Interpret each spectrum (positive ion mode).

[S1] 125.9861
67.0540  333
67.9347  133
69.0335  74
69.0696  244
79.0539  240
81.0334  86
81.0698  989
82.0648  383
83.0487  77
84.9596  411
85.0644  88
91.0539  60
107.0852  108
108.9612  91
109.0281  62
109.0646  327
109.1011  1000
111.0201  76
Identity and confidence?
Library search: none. Formula: undetermined. RT = 7.6 min

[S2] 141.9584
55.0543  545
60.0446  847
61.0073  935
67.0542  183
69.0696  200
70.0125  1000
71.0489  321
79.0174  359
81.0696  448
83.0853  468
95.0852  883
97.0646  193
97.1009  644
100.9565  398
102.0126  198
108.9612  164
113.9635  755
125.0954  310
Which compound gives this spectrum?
Probably not a sample metabolite as such: iron adduct ion, FeC3H4NO2+. This scan alone may not settle the call. (p = 0.95). RT = 7.9 min

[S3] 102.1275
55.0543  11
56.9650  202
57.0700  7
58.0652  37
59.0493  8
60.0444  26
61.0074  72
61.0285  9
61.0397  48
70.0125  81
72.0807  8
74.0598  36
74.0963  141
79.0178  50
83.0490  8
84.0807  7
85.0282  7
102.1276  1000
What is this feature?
Ion formula C6H16N+; adduct and structure open. RT = 7.8 min

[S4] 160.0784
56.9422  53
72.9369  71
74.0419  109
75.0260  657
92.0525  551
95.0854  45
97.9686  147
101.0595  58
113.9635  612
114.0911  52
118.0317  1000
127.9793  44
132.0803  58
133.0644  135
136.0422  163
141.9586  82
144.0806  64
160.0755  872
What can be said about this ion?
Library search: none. Formula: undetermined. Precursor loses C3H6 to 118.0317. By mass alone: 114.0911 C6H12NO+. RT = 7.9 min

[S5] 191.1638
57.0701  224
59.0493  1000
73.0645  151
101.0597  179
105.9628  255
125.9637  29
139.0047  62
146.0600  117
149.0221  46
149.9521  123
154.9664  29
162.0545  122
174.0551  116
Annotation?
Ion C10H23O3+, likely [M+H]+ of C10H22O3; structure open. (p = 0.79). RT = 7.8 min.
Ranked candidates for C10H22O3 [M+H]+: 0.18 1-(1-butoxypropan-2-yloxy)propan-2-ol, CCCCOCC(C)OCC(C)O; 0.05 2-(2-butoxypropoxy)propan-1-ol, CCCCOC(C)COC(C)CO; 0.77 none of these
Fragment ions: 101.0597: C5H9O2+ (C5H14O lost); 73.0645: C4H9O+; 59.0493: C3H7O+; 57.0701: C4H9+

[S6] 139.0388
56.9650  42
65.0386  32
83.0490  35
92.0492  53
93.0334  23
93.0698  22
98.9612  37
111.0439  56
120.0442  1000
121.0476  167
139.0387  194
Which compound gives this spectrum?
Ion formula C7H7O3+; adduct and structure open. Some main peaks are unassigned, so the spectrum may be mixed. RT = 7.8 min

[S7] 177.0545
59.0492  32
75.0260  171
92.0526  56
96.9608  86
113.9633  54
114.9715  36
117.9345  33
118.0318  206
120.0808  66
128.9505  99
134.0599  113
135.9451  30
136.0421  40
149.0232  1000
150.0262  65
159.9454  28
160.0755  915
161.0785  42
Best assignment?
Likely Monoethyl phthalate, CCOC(=O)c1ccccc1C(=O)O or a close isomer (C10H10O4, [M+H-H2O]+). Some main peaks are unassigned, so the spectrum may be mixed. RT = 7.9 min

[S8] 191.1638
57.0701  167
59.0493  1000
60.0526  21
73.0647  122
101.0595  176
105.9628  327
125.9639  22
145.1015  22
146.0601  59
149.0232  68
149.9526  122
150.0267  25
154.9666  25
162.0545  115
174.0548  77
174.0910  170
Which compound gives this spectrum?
Ion C10H23O3+, likely [M+H]+ of C10H22O3; structure open. Class: Organooxygen compounds. (p = 0.90). RT = 7.7 min.
Ranked candidates for C10H22O3 [M+H]+: 0.20 1-(1-butoxypropan-2-yloxy)propan-2-ol, CCCCOCC(C)OCC(C)O; 0.04 2-(2-butoxypropoxy)propan-1-ol, CCCCOC(C)COC(C)CO; 0.76 none of these
Fragment ions: 101.0595: C5H9O2+ (C5H14O lost); 73.0647: C4H9O+; 59.0493: C3H7O+; 57.0701: C4H9+

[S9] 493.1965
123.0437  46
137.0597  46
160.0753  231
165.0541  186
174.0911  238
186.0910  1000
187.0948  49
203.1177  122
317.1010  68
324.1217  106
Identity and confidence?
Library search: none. Formula candidates: C27H29N2O7+ 0.38. RT = 7.9 min

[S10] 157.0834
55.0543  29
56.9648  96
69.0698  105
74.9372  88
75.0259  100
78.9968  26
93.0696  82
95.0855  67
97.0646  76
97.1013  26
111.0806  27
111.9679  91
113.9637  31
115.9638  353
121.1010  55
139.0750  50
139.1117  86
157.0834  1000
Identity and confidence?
Ion formula C6H14NaO3+; adduct and structure open. Another ion of the same compound would help confirm this. RT = 7.8 min

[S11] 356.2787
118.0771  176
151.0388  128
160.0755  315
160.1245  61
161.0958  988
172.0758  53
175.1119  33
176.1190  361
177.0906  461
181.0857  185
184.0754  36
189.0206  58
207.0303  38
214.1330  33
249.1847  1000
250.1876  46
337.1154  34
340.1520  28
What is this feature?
Ion formula probably C20H38NO4+. (p = 0.78). RT = 7.9 min.
Fragment ions: 181.0857: C10H13O3+; 177.0906: C11H13O2+; 176.1190: C12H16O+•; 161.0958: C11H13O+; 160.0755: C10H10NO+; 151.0388: C8H7O3+; 118.0771: C9H10+•

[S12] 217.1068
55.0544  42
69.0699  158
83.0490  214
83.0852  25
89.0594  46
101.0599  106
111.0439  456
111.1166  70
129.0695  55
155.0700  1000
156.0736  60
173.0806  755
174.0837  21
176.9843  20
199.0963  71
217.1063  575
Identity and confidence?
Tentatively Lactone G (AA-DEG), O=C1CCCCC(=O)OCCOCCO1 (C10H16O5, [M+H]+). (p = 0.61). RT = 7.8 min.
Ranked candidates for C10H16O5 [M+H]+: 0.61 Lactone G (AA-DEG), O=C1CCCCC(=O)OCCOCCO1; 0.39 none of these
Fragment ions: 217.1063: C10H17O5+ (precursor); 199.0963: C10H15O4+ (H2O lost); 173.0806: C8H13O4+ (C2H4O lost); 155.0700: C8H11O3+ (C2H6O2 lost); 111.1166: C8H15+; 111.0439: C6H7O2+; 101.0599: C5H9O2+; 89.0594: C4H9O2+; 83.0490: C5H7O+; 69.0699: C5H9+; 55.0544: C4H7+

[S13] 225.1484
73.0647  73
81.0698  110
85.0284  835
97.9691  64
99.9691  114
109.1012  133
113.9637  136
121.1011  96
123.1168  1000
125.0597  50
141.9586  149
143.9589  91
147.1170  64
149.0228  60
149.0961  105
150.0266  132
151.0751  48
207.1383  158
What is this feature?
Ion C13H21O3+, likely [M+H]+ of C13H20O3; structure open. (p = 0.86). RT = 7.9 min.
Fragment ions: 207.1383: C13H19O2+ (H2O lost); 151.0751: C9H11O2+ (C4H10O lost); 149.0961: C10H13O+ (C3H8O2 lost); 147.1170: C11H15+ (C2H6O3 lost); 125.0597: C7H9O2+; 123.1168: C9H15+; 121.1011: C9H13+; 109.1012: C8H13+; 85.0284: C4H5O2+; 81.0698: C6H9+; 73.0647: C4H9O+

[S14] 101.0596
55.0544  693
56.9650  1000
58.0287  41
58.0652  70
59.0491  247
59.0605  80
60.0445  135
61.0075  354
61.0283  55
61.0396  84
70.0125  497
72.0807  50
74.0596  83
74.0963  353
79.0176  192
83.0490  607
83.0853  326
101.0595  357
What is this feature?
Ion formula C5H9O2+; adduct and structure open. May be an in-source fragment. RT = 7.8 min

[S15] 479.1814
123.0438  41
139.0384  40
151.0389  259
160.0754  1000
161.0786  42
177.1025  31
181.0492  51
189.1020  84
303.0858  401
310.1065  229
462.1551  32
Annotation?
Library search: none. Formula candidates: C26H27N2O7+ 0.54; C18H31N4O9S+ 0.10. Under C26H27N2O7+: fragments: 310.1065 C18H16NO4+, 303.0858 C16H15O6+, 189.1020 C11H13N2O+, 181.0492 C9H9O4+, 160.0754 C10H10NO+, 151.0389 C8H7O3+, 123.0438 C7H7O2+. RT = 7.8 min

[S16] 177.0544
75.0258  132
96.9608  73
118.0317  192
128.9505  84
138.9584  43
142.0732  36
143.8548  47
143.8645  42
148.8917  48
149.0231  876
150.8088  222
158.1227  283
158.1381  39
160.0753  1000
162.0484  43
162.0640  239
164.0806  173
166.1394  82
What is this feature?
Ion formula probably C10H9O3+. Some main peaks are unassigned, so the spectrum may be mixed. RT = 7.7 min

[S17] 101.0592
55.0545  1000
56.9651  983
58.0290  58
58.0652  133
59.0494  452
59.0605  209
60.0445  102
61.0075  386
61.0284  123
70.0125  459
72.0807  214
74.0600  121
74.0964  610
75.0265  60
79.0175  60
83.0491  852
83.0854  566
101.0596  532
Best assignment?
Ion formula C5H9O2+; adduct and structure open. May be an in-source fragment. RT = 7.6 min

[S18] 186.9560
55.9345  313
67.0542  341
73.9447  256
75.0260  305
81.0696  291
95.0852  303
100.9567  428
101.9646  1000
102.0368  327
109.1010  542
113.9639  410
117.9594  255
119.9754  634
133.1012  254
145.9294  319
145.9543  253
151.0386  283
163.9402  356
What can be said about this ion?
Reads as inorganic or metal-containing ion. (p = 0.80). RT = 7.8 min

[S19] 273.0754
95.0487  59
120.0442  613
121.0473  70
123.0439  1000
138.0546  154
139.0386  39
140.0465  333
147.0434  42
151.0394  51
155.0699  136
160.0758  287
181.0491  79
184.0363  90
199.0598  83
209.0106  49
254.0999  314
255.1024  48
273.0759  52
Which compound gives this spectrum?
Ion formula probably C15H13O5+. RT = 7.7 min

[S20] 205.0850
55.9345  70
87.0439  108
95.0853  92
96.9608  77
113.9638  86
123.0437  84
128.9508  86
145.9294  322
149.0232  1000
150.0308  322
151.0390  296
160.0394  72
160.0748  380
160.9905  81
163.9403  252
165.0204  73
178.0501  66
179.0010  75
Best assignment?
[M+H-H2O]+ of C12H14O4; a weak lead is Monobutyl phthalate, CCCCOC(=O)c1ccccc1C(=O)O or something close to it. (p = 0.62). RT = 7.7 min.
Ranked candidates for C12H14O4 [M+H-H2O]+: 0.25 Monobutyl phthalate, CCCCOC(=O)c1ccccc1C(=O)O; 0.75 none of these
Fragment ions: 151.0390: C8H7O3+ (C4H6 lost); 150.0308: C8H6O3+•; 149.0232: C8H5O3+ (C4H8 lost); 123.0437: C7H7O2+ (C5H6O lost); 87.0439: C4H7O2+

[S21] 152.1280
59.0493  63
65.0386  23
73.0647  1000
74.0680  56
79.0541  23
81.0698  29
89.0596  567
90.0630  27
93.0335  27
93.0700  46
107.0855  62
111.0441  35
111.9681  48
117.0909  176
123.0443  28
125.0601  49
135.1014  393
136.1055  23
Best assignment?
Tentatively 2-(2-Ethoxyethoxy)ethanol, CCOCCOCCO (C6H14O3, [M+NH4]+). Class: Organooxygen compounds. (p = 0.54). RT = 7.8 min.
Ranked candidates for C6H14O3 [M+NH4]+: 0.54 2-(2-Ethoxyethoxy)ethanol, CCOCCOCCO; 0.46 none of these
Fragment ions: 135.1014: C6H15O3+ (NH3 lost); 117.0909: C6H13O2+ (H2O + NH3 lost); 89.0596: C4H9O2+ (C2H9NO lost); 73.0647: C4H9O+ (C2H9NO2 lost); 59.0493: C3H7O+ (C3H11NO2 lost)

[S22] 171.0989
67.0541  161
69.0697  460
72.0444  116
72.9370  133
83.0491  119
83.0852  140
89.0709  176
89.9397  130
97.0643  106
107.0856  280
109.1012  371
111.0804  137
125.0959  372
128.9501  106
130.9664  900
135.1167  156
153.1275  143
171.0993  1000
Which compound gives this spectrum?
Ion formula C7H16NaO3+; adduct and structure open. Another ion of the same compound would help confirm this. RT = 7.6 min

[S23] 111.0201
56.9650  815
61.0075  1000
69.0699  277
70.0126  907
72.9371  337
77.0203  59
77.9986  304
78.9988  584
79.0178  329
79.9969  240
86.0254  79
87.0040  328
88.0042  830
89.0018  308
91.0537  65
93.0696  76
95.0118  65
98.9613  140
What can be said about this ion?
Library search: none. Formula: undetermined. RT = 7.9 min

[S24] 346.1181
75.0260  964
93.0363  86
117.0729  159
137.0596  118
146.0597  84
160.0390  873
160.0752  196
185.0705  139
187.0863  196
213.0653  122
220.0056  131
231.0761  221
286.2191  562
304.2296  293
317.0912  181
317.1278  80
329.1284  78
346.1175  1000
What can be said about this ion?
Ion formula probably C20H16N3O3+. Another ion of the same compound would help confirm this. RT = 7.8 min

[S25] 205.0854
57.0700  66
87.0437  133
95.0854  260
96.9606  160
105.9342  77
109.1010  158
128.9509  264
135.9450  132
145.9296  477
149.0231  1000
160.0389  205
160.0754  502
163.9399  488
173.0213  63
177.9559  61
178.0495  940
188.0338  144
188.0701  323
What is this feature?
Ion formula C12H13O3+; adduct and structure open. This scan alone may not settle the call. Some main peaks are unassigned, so the spectrum may be mixed. RT = 7.9 min

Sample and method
The study covers: Aspergillaceae sp., Meruliaceae sp.
Instrument: Q Exactive Plus
Preparation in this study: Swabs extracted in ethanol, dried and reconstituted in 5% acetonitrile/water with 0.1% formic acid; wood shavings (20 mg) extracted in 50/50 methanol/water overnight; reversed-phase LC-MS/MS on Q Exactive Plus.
Run details: material: unwetted wood shavings; extract: 50/50 methanol/water
Study: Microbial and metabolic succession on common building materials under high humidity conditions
